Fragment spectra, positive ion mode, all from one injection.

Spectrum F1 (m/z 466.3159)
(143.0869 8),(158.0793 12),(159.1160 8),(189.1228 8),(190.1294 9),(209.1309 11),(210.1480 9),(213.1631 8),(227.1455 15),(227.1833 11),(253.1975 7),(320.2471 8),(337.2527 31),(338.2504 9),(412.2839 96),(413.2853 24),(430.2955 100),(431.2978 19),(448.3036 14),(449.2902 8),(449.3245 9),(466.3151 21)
[M+H]+ of C26H43NO6; best candidate, uncertain: glycocholic acid, CC(CCC(=O)NCC(=O)O)C1CCC2C3C(O)CC4CC(O)CCC4(C)C3CC(O)C12C. Likely class: Steroids and steroid derivatives. Elutes at 266 s.
Peaks: m/z 466.3151 precursor; m/z 449.2902 C26H41O6+ loss of NH3; m/z 448.3036 C26H42NO5+ loss of H2O; m/z 430.2955 C26H40NO4+ loss of 2 H2O; m/z 412.2839 C26H38NO3+ loss of 3 H2O; m/z 337.2527 C24H33O+; m/z 213.1631 C16H21+; m/z 210.1480 C12H20NO2+; m/z 209.1309 C16H17+; m/z 159.1160 C12H15+
Ranked candidates for C26H43NO6 [M+H]+: 0.66 glycocholic acid, CC(CCC(=O)NCC(=O)O)C1CCC2C3C(O)CC4CC(O)CCC4(C)C3CC(O)C12C; 0.04 CC(CCC(=O)NCC(=O)O)C1CCC2C3(O)CCC4CC(O)CCC4(C)C3CC(O)C12C; 0.30 something else

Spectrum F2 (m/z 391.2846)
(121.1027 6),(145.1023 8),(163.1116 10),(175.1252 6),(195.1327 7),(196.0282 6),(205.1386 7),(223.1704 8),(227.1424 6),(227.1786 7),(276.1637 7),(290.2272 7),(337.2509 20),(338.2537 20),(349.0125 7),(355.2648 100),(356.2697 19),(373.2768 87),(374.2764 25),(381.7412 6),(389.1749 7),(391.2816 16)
Ion formula C24H39O4+; adduct and structure open. Elutes at 268 s.

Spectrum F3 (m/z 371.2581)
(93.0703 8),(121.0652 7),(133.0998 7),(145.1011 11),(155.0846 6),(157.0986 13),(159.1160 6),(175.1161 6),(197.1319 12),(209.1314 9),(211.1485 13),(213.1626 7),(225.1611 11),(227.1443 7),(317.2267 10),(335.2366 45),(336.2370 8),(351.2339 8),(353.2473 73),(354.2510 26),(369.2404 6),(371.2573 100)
C24H35O3+; most likely C24H38O5 as [M+H-2H2O]+. No structure assigned. Elutes at 271 s.
Peaks: m/z 371.2573 precursor; m/z 353.2473 C24H33O2+ loss of H2O; m/z 335.2366 C24H31O+ loss of 2 H2O; m/z 317.2267 C24H29+ loss of 3 H2O; m/z 213.1626 C16H21+; m/z 209.1314 C16H17+; m/z 197.1319 C15H17+; m/z 159.1160 C12H15+; m/z 155.0846 C12H11+; m/z 145.1011 C11H13+; m/z 133.0998 C10H13+; m/z 121.0652 C8H9O+; m/z 93.0703 C7H9+
Ranked candidates for C24H38O5 [M+H-2H2O]+: 0.12 CC(CCC(=O)O)C1CCC2C3C(=CC(O)C12C)C1(C)CCC(O)CC1CC3O; 0.10 CC(CCC(=O)O)C1CCC2C3C(=O)C(O)C4CC(O)CCC4(C)C3CCC12C; 0.03 CC(CCC(=O)O)C1CCC2C3C(O)C=C4CC(O)CCC4(C)C3C(O)CC12C; 0.75 something else

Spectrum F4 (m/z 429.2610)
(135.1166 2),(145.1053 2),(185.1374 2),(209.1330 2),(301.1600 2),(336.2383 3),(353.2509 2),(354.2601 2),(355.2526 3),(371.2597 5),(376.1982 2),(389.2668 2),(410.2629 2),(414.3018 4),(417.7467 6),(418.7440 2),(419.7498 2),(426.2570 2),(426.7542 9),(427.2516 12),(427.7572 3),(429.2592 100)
Ion formula C24H38NaO5+; adduct and structure open. A better scan would help confirm this. Elutes at 271 s.

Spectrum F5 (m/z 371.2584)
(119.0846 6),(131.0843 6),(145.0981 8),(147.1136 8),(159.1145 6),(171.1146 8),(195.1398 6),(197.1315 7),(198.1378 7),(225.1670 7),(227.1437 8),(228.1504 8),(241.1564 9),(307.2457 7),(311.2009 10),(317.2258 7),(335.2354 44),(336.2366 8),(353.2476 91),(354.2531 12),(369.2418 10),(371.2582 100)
C24H35O3+; most likely C24H38O5 as [M+H-2H2O]+. No structure assigned. Likely class: Steroids and steroid derivatives. Elutes at 272 s.
Peaks: m/z 371.2582 precursor; m/z 353.2476 C24H33O2+ loss of H2O; m/z 335.2354 C24H31O+ loss of 2 H2O; m/z 317.2258 C24H29+ loss of 3 H2O; m/z 311.2009 C21H27O2+ loss of C3H8O; m/z 197.1315 C15H17+; m/z 131.0843 C10H11+; m/z 119.0846 C9H11+
Ranked candidates for C24H38O5 [M+H-2H2O]+: 0.12 CC(CCC(=O)O)C1CCC2C3C(=CC(O)C12C)C1(C)CCC(O)CC1CC3O; 0.10 CC(CCC(=O)O)C1CCC2C3C(=O)C(O)C4CC(O)CCC4(C)C3CCC12C; 0.03 CC(CCC(=O)O)C1CCC2C3C(O)C=C4CC(O)CCC4(C)C3C(O)CC12C; 0.75 something else

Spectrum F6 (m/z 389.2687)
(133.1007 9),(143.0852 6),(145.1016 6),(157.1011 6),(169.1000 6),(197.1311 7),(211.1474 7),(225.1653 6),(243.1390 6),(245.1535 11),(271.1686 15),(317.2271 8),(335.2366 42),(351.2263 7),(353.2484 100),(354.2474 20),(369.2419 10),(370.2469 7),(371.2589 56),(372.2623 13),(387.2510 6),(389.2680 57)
Ion formula C24H37O4+; adduct and structure open. A better scan would help confirm this. Elutes at 272 s.

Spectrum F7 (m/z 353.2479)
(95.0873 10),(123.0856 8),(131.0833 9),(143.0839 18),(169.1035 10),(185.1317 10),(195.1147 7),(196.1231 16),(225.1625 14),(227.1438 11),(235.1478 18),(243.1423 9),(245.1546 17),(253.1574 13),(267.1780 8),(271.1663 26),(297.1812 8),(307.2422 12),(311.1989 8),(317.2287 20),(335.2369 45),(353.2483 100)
Ion formula C24H33O2+; adduct and structure open. Possibly formed in the source. Elutes at 273 s.

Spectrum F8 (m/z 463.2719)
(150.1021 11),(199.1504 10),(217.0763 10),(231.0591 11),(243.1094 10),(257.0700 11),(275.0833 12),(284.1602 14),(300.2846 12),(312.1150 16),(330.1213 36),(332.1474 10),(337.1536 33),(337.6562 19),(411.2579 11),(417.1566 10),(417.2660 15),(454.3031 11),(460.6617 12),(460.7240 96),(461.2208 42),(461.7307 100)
Precursor loses CH2O2 to 417.2660. Low-mass fragments fit 150.1021 C8H12N3+. Elutes at 279 s.

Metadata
Source: Homo sapiens
MS platform: maXis
Study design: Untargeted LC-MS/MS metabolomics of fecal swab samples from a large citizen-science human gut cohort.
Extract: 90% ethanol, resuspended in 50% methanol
Clinical group: unhealthy (not otherwise specified)
Material: feces
Data set: AmericanGut3K dataset
